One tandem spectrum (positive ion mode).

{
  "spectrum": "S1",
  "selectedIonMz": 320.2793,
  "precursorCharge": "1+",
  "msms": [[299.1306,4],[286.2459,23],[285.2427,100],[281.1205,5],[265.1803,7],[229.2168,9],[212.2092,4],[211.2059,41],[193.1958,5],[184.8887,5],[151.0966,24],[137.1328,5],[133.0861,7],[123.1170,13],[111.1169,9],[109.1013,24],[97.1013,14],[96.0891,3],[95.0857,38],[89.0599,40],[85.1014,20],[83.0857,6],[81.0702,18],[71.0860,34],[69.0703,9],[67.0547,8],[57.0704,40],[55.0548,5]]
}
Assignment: Likely the lipid MG 14:0 (C17H34O4, [M+NH4]+). Confidence 0.82. Elutes at 5.8 min.
Peaks: 55.0548 = C4H7+ | 57.0704 = C4H9+ | 67.0547 = C5H7+ | 69.0703 = C5H9+ | 71.0860 = C5H11+ | 81.0702 = C6H9+ | 83.0857 = C6H11+ | 85.1014 = C6H13+ | 95.0857 = C7H11+ | 97.1013 = C7H13+ | 109.1013 = C8H13+ | 111.1169 = C8H15+ | 123.1170 = C9H15+ | 137.1328 = C10H17+ | 151.0966 = C6H15O4+ | 193.1958 = C14H25+ | 211.2059 = C14H27O+ | 229.2168 = C14H29O2+ | 285.2427 = C17H33O3+

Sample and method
Sample origin: Homo sapiens
Acquired on: Q Exactive
Material: human milk
Keywords: Human milk, Breastmilk
